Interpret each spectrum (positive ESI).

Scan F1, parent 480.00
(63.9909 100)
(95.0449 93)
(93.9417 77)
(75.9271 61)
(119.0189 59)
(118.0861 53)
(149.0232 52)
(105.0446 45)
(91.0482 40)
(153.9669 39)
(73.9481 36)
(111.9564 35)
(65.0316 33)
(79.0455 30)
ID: Likely inorganic or metal-containing ion. This scan alone may not settle the call. Elutes at 27.4 min.

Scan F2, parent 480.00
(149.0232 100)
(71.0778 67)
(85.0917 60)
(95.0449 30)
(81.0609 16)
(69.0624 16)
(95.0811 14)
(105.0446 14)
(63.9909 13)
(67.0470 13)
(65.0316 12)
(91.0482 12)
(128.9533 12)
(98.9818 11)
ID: By mass alone: 149.0232 C8H5O3+, 105.0446 C6H5N2+. Possible markers: 149.0232 (phthalate). No confident formula. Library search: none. Elutes at 22.1 min.

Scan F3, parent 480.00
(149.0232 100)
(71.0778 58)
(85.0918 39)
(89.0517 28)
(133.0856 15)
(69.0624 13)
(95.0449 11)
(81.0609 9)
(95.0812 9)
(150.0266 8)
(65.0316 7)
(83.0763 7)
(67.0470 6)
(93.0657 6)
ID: By mass alone: 149.0232 C8H5O3+, 133.0856 C6H13O3+. Possible markers: 149.0232 (phthalate), 133.0856 (polyethylene glycol unit). No confident formula. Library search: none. Elutes at 21.0 min.

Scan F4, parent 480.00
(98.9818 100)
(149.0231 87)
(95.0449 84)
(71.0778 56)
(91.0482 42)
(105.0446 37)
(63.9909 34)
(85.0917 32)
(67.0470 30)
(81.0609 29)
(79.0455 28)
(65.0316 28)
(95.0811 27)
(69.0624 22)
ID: By mass alone: 149.0231 C8H5O3+, 105.0446 C6H5N2+. Possible markers: 149.0231 (phthalate). No confident formula. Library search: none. Elutes at 17.0 min.

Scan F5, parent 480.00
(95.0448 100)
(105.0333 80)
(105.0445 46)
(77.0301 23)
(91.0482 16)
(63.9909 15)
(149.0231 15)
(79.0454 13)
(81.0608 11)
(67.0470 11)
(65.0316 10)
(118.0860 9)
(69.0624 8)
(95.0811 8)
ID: By mass alone: 149.0231 C8H5O3+, 118.0860 C5H12NO2+, 105.0445 C6H5N2+, 105.0333 C7H5O+. Possible markers: 105.0333 (benzoyl). No confident formula. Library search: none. Elutes at 15.2 min.

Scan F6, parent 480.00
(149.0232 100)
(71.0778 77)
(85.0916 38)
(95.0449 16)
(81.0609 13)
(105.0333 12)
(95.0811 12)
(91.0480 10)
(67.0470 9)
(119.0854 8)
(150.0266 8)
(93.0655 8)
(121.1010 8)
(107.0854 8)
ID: By mass alone: 149.0232 C8H5O3+, 121.1010 C9H13+, 119.0854 C9H11+, 107.0854 C8H11+. Possible markers: 149.0232 (phthalate). No confident formula. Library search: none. Elutes at 18.7 min.

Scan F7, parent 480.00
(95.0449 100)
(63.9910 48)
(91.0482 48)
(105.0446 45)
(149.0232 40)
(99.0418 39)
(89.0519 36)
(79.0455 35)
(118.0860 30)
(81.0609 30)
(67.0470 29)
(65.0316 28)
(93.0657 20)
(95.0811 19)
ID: By mass alone: 149.0232 C8H5O3+, 118.0860 C5H12NO2+, 105.0446 C6H5N2+. Possible markers: 149.0232 (phthalate). No confident formula. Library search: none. Elutes at 14.3 min.

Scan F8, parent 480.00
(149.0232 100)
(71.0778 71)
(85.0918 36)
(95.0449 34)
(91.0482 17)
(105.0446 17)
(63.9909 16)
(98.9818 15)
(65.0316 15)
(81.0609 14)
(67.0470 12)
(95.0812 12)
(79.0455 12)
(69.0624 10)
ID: Likely metal adduct ion. This scan alone may not settle the call. Elutes at 17.8 min.

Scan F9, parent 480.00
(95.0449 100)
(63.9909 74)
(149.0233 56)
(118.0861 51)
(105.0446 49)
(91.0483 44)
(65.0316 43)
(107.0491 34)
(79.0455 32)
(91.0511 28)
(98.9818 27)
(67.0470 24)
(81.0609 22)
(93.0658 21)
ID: By mass alone: 118.0861 C5H12NO2+, 107.0491 C7H7O+, 105.0446 C6H5N2+. No confident formula. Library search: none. Elutes at 25.7 min.

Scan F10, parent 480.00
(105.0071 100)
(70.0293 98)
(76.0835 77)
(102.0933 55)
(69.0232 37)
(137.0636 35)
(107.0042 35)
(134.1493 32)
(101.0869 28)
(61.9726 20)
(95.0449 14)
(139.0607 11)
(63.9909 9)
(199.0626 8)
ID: By mass alone: 70.0293 C3H4NO+. No confident formula. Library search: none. Elutes at 13.5 min.

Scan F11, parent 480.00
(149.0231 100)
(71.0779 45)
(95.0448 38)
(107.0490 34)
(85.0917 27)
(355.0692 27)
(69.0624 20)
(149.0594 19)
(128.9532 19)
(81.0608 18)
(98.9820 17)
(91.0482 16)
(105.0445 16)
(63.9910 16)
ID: By mass alone: 149.0231 C8H5O3+, 107.0490 C7H7O+, 105.0445 C6H5N2+. Possible markers: 149.0231 (phthalate). No confident formula. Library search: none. Elutes at 23.1 min.

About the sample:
Run type: blank
Method: in-house method, reversed-phase LC-HRMS
Tags: Network
